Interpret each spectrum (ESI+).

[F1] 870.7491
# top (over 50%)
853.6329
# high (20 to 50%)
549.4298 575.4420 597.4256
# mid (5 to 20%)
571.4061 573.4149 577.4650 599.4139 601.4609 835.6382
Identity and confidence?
Ion formula probably C55H100NO6+. Much of the strong signal is not assigned to this ion. Retention time: 1610 s.

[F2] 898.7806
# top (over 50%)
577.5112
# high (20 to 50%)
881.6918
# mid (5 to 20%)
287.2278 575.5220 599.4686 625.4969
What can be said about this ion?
The ion is C57H104NO6+. Retention time: 1642 s.

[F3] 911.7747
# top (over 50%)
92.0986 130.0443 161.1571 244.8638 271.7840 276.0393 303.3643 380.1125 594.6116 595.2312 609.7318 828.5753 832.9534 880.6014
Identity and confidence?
Ion formula probably C57H103N2O6+. This ion alone may not settle the call. Retention time: 1600 s.

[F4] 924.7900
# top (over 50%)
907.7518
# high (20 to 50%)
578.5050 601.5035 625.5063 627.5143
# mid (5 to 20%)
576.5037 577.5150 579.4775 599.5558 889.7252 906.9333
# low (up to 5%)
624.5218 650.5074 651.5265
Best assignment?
The ion is C59H104NO6+. What was isolated is the M+2 isotope of that ion. Retention time: 1630 s.

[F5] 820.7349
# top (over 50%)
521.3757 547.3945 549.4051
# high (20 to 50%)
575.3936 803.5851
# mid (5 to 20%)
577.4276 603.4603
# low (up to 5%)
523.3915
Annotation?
Ion formula probably C51H98NO6+. Much of the strong signal is not assigned to this ion. Retention time: 1615 s.

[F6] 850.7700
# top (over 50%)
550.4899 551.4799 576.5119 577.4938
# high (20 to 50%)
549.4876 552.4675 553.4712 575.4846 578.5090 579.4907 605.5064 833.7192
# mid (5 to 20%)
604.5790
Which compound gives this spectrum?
Ion formula probably C53H102NO6+. What was isolated is the M+2 isotope of that ion. Retention time: 1647 s.

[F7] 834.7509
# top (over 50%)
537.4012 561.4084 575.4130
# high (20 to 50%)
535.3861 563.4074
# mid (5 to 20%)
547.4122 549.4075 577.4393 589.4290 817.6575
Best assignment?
The ion is C52H100NO6+. This scan alone may not settle the call. Much of the strong signal is not assigned to this ion. Retention time: 1637 s.

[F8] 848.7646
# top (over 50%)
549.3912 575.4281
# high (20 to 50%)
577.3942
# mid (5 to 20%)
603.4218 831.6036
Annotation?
The ion is C53H102NO6+. This scan alone may not settle the call. Much of the strong signal is not assigned to this ion. Retention time: 1645 s.

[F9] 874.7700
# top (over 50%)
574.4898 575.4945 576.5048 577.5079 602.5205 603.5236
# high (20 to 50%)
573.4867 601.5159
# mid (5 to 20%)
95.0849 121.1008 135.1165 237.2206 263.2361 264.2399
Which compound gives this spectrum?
The ion is C55H102NO6+. What was isolated is the M+2 isotope of that ion. Retention time: 1619 s.

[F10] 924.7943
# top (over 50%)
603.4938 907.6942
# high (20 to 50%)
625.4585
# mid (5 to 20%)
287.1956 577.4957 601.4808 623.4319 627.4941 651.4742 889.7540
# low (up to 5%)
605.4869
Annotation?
Ion formula probably C59H106NO6+. Retention time: 1646 s.
Peak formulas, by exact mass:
m/z 627.4941 C40H67O5+
m/z 603.4938 C38H67O5+
m/z 601.4808 C38H65O5+
m/z 577.4957 C40H65O2+

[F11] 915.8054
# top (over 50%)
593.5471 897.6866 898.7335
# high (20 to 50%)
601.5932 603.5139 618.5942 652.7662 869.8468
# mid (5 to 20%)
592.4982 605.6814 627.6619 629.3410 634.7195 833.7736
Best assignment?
Ion formula probably C57H107N2O6+. This ion alone may not settle the call. Retention time: 1649 s.

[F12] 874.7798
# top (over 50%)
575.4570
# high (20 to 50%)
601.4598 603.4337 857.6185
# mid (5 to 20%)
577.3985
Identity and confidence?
Ion formula probably C55H104NO6+. This scan alone may not settle the call. Much of the strong signal is not assigned to this ion. Retention time: 1645 s.

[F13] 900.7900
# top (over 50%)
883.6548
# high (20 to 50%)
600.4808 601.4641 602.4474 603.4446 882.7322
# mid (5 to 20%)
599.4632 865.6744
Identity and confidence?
Ion formula probably C57H104NO6+. What was isolated is the M+2 isotope of that ion. Retention time: 1624 s.

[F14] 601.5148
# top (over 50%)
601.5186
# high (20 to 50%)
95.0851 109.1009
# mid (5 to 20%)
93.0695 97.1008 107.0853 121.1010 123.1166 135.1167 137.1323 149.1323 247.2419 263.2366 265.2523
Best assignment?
Ion C39H69O4+, likely [M+H-H2O]+ of C39H70O5; structure open. Retention time: 1650 s.
Peak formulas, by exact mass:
m/z 601.5186 C39H69O4+ precursor
m/z 265.2523 C18H33O+
m/z 263.2366 C18H31O+
m/z 247.2419 C18H31+
m/z 149.1323 C11H17+
m/z 137.1323 C10H17+
m/z 135.1167 C10H15+
m/z 123.1166 C9H15+
m/z 121.1010 C9H13+
m/z 109.1009 C8H13+
m/z 107.0853 C8H11+
m/z 97.1008 C7H13+
m/z 95.0851 C7H11+
m/z 93.0695 C7H9+

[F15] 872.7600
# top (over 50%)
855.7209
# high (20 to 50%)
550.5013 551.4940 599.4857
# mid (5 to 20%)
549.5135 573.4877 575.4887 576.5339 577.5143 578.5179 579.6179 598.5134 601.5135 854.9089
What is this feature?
Ion formula probably C55H100NO6+. What was isolated is the M+2 isotope of that ion. Retention time: 1612 s.

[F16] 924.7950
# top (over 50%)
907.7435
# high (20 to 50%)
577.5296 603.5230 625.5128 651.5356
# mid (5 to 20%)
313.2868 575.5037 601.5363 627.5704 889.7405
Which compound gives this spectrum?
The ion is C59H106NO6+. Retention time: 1638 s.

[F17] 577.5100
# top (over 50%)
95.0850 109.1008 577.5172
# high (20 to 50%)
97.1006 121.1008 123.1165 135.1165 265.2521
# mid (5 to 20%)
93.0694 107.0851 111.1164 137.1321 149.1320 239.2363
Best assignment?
By mass alone: 149.1320 C11H17+, 137.1321 C10H17+, 135.1165 C10H15+, 123.1165 C9H15+, 121.1008 C9H13+, 111.1164 C8H15+, 109.1008 C8H13+, 107.0851 C8H11+, 97.1006 C7H13+, 95.0850 C7H11+, 93.0694 C7H9+. No confident formula. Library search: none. Retention time: 1651 s.

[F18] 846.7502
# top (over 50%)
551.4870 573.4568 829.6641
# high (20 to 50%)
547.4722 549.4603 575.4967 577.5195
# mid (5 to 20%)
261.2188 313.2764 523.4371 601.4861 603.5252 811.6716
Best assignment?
The ion is C53H100NO6+. Much of the strong signal is not assigned to this ion. Retention time: 1637 s.

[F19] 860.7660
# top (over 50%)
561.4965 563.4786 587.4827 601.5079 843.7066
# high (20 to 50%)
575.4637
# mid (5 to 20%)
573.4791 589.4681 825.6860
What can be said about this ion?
Ion formula probably C54H102NO6+. Much of the strong signal is not assigned to this ion. Retention time: 1634 s.

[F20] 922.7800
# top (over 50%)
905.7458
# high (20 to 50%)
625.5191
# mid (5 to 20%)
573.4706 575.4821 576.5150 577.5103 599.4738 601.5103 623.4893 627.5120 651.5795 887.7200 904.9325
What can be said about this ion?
The ion is C59H104NO6+. Retention time: 1608 s.

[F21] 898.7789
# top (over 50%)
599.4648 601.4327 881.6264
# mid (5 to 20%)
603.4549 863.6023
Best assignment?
The ion is C57H104NO6+. This scan alone may not settle the call. Retention time: 1623 s.

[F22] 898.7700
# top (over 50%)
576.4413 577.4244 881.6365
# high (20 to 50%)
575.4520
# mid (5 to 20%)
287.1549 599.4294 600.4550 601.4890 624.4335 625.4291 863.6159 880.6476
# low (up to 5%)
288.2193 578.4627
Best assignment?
The ion is C57H102NO6+. What was isolated is the M+2 isotope of that ion. Retention time: 1616 s.

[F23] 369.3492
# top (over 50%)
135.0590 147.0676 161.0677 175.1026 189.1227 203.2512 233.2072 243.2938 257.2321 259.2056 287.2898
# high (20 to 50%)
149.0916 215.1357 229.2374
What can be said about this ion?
The ion is C27H45+. This scan alone may not settle the call. Much of the strong signal is not assigned to this ion. Retention time: 1645 s.

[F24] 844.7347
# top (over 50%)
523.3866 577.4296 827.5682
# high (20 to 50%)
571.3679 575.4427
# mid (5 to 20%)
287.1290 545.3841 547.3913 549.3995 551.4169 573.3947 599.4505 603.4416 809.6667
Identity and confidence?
Ion formula probably C53H98NO6+. Likely class: Glycerolipids. Retention time: 1613 s.
Peak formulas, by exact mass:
m/z 577.4296 C34H59NO6+•
m/z 551.4169 C32H57NO6+•
m/z 549.3995 C32H55NO6+•
m/z 523.3866 C30H53NO6+•

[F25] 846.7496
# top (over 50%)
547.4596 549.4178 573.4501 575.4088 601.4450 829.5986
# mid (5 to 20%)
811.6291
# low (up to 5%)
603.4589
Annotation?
The ion is C53H100NO6+. Much of the strong signal is not assigned to this ion. Retention time: 1617 s.

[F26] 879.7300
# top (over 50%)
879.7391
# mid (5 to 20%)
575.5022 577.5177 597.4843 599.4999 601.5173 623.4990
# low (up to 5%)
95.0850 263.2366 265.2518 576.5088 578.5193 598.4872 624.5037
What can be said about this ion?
By mass alone: 95.0850 C7H11+. No confident formula. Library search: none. Retention time: 1649 s.

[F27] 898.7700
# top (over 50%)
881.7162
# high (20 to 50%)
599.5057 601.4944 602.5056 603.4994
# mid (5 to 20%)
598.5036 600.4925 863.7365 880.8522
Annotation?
The ion is C57H102NO6+. What was isolated is the M+2 isotope of that ion. Retention time: 1606 s.

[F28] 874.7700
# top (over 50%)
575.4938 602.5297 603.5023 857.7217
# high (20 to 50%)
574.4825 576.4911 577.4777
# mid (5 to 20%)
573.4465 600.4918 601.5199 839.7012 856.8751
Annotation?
The ion is C55H102NO6+. What was isolated is the M+2 isotope of that ion. Retention time: 1619 s.

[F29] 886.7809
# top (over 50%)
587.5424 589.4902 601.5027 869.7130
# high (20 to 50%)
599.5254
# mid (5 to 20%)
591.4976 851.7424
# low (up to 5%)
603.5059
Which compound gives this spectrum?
The ion is C56H104NO6+. This scan alone may not settle the call. Retention time: 1635 s.

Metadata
Organism: Homo sapiens
Acquired on: LTQ Velos ETD
Study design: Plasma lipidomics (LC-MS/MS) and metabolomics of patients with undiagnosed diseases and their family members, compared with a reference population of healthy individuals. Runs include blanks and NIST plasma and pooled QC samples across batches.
Method: LC-MS/MS lipidomics, positive mode
Material: blood plasma
Clinical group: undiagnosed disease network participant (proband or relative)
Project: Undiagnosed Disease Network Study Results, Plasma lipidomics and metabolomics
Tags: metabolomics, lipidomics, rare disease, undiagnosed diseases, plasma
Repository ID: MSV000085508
